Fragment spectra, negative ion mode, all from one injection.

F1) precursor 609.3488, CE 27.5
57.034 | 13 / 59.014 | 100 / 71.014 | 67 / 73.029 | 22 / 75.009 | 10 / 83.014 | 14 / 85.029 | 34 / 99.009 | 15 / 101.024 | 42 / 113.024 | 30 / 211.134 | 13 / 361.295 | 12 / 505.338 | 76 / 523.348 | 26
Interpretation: Ion C29H53O13-, likely [M-H]- of C29H54O13; structure open.
Assigned peaks: 57.034 C3H5O- | 59.014 C2H3O2- | 71.014 C3H3O2- | 73.029 C3H5O2- | 75.009 C2H3O3- | 83.014 C4H3O2- | 85.029 C4H5O2- | 99.009 C4H3O3- | 101.024 C4H5O3- | 113.024 C5H5O3- | 211.134 C12H19O3- | 361.295 C20H41O5- | 505.338 C26H49O9- | 523.348 C26H51O10- (C3H2O3 lost)

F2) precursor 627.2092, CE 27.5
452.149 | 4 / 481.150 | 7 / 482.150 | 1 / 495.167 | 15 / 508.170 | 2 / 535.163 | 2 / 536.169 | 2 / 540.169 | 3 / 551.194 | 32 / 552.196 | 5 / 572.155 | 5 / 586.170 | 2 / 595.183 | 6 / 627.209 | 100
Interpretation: Precursor loses CH4O to 595.183, C5H8O4 to 495.167.

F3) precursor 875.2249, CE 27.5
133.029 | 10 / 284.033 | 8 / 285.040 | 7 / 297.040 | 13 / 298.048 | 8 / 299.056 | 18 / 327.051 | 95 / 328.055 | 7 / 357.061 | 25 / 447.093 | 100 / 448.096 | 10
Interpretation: Ion C40H43O22-, likely [M-H]- of C40H44O22; structure open.
Assigned peaks: 133.029 C8H5O2- | 285.040 C15H9O6- | 297.040 C16H9O6- | 299.056 C16H11O6- | 327.051 C17H11O7- | 357.061 C18H13O8- | 447.093 C21H19O11-

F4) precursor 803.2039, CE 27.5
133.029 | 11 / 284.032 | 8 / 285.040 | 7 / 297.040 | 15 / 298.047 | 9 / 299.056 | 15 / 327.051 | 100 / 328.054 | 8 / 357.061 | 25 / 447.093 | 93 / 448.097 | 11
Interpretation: Ion formula probably C37H39O20-.
Assigned peaks: 133.029 C8H5O2- | 285.040 C15H9O6- | 297.040 C16H9O6- | 299.056 C16H11O6- | 327.051 C17H11O7- | 357.061 C18H13O8- | 447.093 C21H19O11-

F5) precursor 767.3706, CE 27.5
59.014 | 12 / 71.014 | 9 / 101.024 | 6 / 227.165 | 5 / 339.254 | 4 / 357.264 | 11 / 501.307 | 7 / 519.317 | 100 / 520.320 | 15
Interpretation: Fragments with one fitting formula: 101.024 C4H5O3-, 71.014 C3H3O2-, 59.014 C2H3O2-.

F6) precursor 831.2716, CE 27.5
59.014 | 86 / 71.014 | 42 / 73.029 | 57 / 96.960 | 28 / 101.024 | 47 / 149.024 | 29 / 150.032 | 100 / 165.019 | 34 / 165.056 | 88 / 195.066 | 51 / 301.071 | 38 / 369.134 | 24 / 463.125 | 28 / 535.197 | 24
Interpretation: Fragments with one fitting formula: 101.024 C4H5O3-, 73.029 C3H5O2-, 71.014 C3H3O2-, 59.014 C2H3O2-.

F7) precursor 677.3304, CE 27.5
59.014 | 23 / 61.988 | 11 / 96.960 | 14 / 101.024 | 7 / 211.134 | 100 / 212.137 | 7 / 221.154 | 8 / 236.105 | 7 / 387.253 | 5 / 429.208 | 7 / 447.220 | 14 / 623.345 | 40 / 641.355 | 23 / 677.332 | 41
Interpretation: Precursor loses HCl to 641.355. Fragments with one fitting formula: 101.024 C4H5O3-, 59.014 C2H3O2-.

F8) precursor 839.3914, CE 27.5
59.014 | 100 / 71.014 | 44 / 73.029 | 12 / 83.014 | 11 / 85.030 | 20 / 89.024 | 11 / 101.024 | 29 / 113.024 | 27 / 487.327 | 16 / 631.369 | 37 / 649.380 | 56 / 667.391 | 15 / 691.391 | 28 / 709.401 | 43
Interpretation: Ion formula probably C38H63O20-.
Assigned peaks: 59.014 C2H3O2- | 71.014 C3H3O2- | 73.029 C3H5O2- | 83.014 C4H3O2- | 85.030 C4H5O2- | 89.024 C3H5O3- | 101.024 C4H5O3- | 113.024 C5H5O3- | 487.327 C26H47O8- | 631.369 C32H55O12- | 649.380 C32H57O13- | 667.391 C32H59O14- | 691.391 C34H59O14- | 709.401 C34H61O15-

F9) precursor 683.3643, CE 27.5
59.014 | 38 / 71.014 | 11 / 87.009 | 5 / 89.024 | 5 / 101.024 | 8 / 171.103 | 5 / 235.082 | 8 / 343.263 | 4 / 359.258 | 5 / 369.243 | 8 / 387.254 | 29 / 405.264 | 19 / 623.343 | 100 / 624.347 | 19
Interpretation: Precursor loses C2H4O2 to 623.343. Fragments with one fitting formula: 101.024 C4H5O3-, 89.024 C3H5O3-, 71.014 C3H3O2-, 59.014 C2H3O2-.

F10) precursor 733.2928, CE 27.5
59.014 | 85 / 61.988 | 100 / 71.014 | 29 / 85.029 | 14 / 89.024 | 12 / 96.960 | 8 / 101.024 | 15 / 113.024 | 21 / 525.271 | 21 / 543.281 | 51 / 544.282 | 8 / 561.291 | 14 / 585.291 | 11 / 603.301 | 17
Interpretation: Ion formula probably C33H49O18-.
Assigned peaks: 59.014 C2H3O2- | 71.014 C3H3O2- | 85.029 C4H5O2- | 89.024 C3H5O3- | 101.024 C4H5O3- | 113.024 C5H5O3- | 525.271 C27H41O10- | 543.281 C27H43O11- | 561.291 C27H45O12- | 585.291 C29H45O12- | 603.301 C29H47O13-

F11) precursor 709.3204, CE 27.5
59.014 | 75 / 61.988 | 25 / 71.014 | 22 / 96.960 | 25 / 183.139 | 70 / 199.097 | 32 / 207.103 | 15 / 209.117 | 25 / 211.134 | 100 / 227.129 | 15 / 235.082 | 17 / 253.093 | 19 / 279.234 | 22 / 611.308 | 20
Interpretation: Fragments with one fitting formula: 71.014 C3H3O2-, 59.014 C2H3O2-.

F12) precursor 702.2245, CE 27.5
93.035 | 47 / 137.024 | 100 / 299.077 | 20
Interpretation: Tentative formulas, best first: C30H40NO18- (score 0.87, explains 90%). Under C30H40NO18-: main product ions: 299.077 C13H15O8-, 137.024 C7H5O3-, 93.035 C6H5O-.

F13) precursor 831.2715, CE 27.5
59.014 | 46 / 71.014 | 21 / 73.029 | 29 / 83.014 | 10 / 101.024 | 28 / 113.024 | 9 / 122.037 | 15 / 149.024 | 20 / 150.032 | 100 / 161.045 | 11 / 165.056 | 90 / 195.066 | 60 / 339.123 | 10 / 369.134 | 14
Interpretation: Fragments with one fitting formula: 113.024 C5H5O3-, 101.024 C4H5O3-, 83.014 C4H3O2-, 73.029 C3H5O2-, 71.014 C3H3O2-, 59.014 C2H3O2-.

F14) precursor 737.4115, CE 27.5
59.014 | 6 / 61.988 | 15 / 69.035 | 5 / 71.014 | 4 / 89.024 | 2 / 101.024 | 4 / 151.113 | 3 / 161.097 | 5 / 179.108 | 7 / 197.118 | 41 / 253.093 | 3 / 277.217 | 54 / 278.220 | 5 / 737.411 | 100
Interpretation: Ion formula probably C39H61O13-.
Assigned peaks: 59.014 C2H3O2- | 69.035 C4H5O- | 71.014 C3H3O2- | 89.024 C3H5O3- | 101.024 C4H5O3- | 151.113 C10H15O- | 161.097 C11H13O- | 179.108 C11H15O2- | 197.118 C11H17O3- | 253.093 C9H17O8- | 277.217 C18H29O2- | 737.411 C39H61O13- (precursor)

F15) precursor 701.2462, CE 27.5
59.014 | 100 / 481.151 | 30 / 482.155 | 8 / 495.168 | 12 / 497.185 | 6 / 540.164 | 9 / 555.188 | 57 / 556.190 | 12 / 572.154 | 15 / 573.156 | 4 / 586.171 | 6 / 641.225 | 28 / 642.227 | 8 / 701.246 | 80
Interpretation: Precursor loses C2H4O2 to 641.225, C6H10O4 to 555.188. Fragments with one fitting formula: 59.014 C2H3O2-.

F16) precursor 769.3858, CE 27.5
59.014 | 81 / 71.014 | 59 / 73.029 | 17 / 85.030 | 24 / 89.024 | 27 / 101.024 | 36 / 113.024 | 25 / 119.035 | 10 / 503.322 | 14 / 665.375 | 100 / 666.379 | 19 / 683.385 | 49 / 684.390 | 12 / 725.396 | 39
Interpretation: Ion C35H61O18-, likely [M-H]- of C35H62O18; structure open.
Assigned peaks: 59.014 C2H3O2- | 71.014 C3H3O2- | 73.029 C3H5O2- | 85.030 C4H5O2- | 89.024 C3H5O3- | 101.024 C4H5O3- | 113.024 C5H5O3- | 119.035 C4H7O4- | 503.322 C26H47O9- | 665.375 C32H57O14- | 683.385 C32H59O15- (C3H2O3 lost) | 725.396 C34H61O16- (CO2 lost)

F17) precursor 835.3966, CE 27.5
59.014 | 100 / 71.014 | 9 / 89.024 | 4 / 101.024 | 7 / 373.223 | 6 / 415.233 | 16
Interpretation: Ion formula probably C39H63O19-.
Assigned peaks: 59.014 C2H3O2- | 71.014 C3H3O2- | 89.024 C3H5O3- | 101.024 C4H5O3- | 373.223 C19H33O7- | 415.233 C21H35O8-

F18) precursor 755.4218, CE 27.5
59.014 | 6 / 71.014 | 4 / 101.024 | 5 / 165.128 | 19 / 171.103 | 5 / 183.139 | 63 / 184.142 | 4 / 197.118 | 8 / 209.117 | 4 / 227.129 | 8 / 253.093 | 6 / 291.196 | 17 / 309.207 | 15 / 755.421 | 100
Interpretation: Ion formula probably C39H63O14-.
Assigned peaks: 59.014 C2H3O2- | 71.014 C3H3O2- | 101.024 C4H5O3- | 165.128 C11H17O- | 171.103 C9H15O3- | 183.139 C11H19O2- | 197.118 C11H17O3- | 227.129 C12H19O4- | 253.093 C9H17O8- | 291.196 C18H27O3- | 309.207 C18H29O4- | 755.421 C39H63O14- (precursor)

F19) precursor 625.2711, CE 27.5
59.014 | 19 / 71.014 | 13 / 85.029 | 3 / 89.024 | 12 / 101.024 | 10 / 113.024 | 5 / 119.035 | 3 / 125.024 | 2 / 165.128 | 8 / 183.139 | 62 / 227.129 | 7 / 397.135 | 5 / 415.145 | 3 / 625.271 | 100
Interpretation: Ion formula probably C27H45O16-.
Assigned peaks: 59.014 C2H3O2- | 71.014 C3H3O2- | 85.029 C4H5O2- | 89.024 C3H5O3- | 101.024 C4H5O3- | 113.024 C5H5O3- | 119.035 C4H7O4- | 125.024 C6H5O3- | 165.128 C11H17O- | 183.139 C11H19O2- | 227.129 C12H19O4- | 397.135 C15H25O12- | 415.145 C15H27O13- | 625.271 C27H45O16- (precursor)

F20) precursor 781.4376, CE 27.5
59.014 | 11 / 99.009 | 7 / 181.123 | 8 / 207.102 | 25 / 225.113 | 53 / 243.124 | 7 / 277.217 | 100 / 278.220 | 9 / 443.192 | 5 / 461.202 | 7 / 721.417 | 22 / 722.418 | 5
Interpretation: Ion formula probably C41H65O14-.
Assigned peaks: 59.014 C2H3O2- | 99.009 C4H3O3- | 181.123 C11H17O2- | 207.102 C12H15O3- | 225.113 C12H17O4- | 243.124 C12H19O5- | 277.217 C18H29O2- | 443.192 C21H31O10- | 461.202 C21H33O11- | 721.417 C39H61O12- (C2H4O2 lost)

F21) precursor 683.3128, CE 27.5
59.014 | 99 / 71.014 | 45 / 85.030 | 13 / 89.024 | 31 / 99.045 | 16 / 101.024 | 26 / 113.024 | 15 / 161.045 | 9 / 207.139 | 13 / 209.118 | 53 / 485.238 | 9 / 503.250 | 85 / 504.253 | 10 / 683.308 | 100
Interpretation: Precursor loses C6H12O6 to 503.250. Fragments with one fitting formula: 113.024 C5H5O3-, 101.024 C4H5O3-, 99.045 C5H7O2-, 89.024 C3H5O3-, 85.030 C4H5O2-, 71.014 C3H3O2-, 59.014 C2H3O2-. Often a marker: 89.024 (lactate); isomers are possible. Tentative formulas, best first: C35H47N4O8S- (score 0.16, explains 100%).

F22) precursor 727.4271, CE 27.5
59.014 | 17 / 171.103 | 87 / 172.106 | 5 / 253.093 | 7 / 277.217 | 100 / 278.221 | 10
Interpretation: Tentative formulas, best first: C38H63O13- (score 0.82, explains 87%). Under C38H63O13-: peaks explained: 277.217 C18H29O2-, 253.093 C9H17O8-, 171.103 C9H15O3-, 59.014 C2H3O2-.

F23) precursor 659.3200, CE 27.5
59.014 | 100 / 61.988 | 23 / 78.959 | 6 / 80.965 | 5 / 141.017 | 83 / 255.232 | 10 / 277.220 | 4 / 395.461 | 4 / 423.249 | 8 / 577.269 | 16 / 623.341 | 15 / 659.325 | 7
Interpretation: Fragments with one fitting formula: 59.014 C2H3O2-. Tentative formulas, best first: C35H51N2O6S2- (score 0.09, explains 80%).

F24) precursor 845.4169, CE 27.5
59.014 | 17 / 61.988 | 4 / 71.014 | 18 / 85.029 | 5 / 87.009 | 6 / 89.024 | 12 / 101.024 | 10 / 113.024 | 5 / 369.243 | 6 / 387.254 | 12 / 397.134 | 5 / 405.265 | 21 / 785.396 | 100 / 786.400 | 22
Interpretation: Precursor loses C2H4O2 to 785.396. Fragments with one fitting formula: 101.024 C4H5O3-, 89.024 C3H5O3-, 87.009 C3H3O3-, 85.029 C4H5O2-, 71.014 C3H3O2-, 59.014 C2H3O2-.

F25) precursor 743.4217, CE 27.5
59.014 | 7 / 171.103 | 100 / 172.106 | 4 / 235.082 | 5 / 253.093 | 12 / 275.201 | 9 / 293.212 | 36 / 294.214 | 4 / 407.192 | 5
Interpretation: Ion formula probably C38H63O14-.
Assigned peaks: 59.014 C2H3O2- | 171.103 C9H15O3- | 235.082 C9H15O7- | 253.093 C9H17O8- | 275.201 C18H27O2- | 293.212 C18H29O3- | 407.192 C18H31O10-

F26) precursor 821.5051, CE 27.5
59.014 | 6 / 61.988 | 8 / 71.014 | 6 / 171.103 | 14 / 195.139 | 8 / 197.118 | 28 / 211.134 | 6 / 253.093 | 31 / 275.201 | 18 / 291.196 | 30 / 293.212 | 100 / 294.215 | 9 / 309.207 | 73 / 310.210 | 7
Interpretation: Fragments with one fitting formula: 71.014 C3H3O2-, 59.014 C2H3O2-.

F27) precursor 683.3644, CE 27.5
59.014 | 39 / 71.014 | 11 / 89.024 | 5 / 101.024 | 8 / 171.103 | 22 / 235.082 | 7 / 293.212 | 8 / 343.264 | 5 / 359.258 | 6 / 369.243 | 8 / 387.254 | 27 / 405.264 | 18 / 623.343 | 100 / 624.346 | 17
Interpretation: Precursor loses C2H4O2 to 623.343. Tentative formulas, best first: C35H55O13- (score 0.84, explains 91%). Under C35H55O13-: fragment formulas: 623.343 C33H51O11-, 405.264 C24H37O5-, 387.254 C24H35O4-, 369.243 C24H33O3-, 359.258 C23H35O3-, 343.264 C23H35O2-, 293.212 C18H29O3-, 235.082 C9H15O7-, 171.103 C9H15O3-, 101.024 C4H5O3-, 89.024 C3H5O3-, 71.014 C3H3O2-, 59.014 C2H3O2-.

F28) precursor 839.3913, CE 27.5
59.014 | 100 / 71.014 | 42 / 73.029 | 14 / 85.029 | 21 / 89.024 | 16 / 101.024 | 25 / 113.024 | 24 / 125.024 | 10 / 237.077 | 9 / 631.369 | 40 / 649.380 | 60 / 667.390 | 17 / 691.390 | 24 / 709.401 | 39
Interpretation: Ion formula probably C38H63O20-.
Assigned peaks: 59.014 C2H3O2- | 71.014 C3H3O2- | 73.029 C3H5O2- | 85.029 C4H5O2- | 89.024 C3H5O3- | 101.024 C4H5O3- | 113.024 C5H5O3- | 125.024 C6H5O3- | 237.077 C12H13O5- | 631.369 C32H55O12- | 649.380 C32H57O13- | 667.390 C32H59O14- | 691.390 C34H59O14- | 709.401 C34H61O15-

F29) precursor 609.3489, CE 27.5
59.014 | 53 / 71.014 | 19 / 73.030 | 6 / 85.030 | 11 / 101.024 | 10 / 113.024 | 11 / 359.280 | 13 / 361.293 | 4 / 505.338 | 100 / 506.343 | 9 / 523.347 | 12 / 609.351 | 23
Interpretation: Ion C29H53O13-, likely [M-H]- of C29H54O13; structure open.
Assigned peaks: 59.014 C2H3O2- | 71.014 C3H3O2- | 73.030 C3H5O2- | 85.030 C4H5O2- | 101.024 C4H5O3- | 113.024 C5H5O3- | 359.280 C20H39O5- | 505.338 C26H49O9- | 523.347 C26H51O10- (C3H2O3 lost) | 609.351 C29H53O13- (precursor)

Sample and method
Source given for the study: Erythrina variegata
MS platform: Q Exactive
Data set: Reference metabolome of Erythrina variegata, several tissues, redundant spectra removed
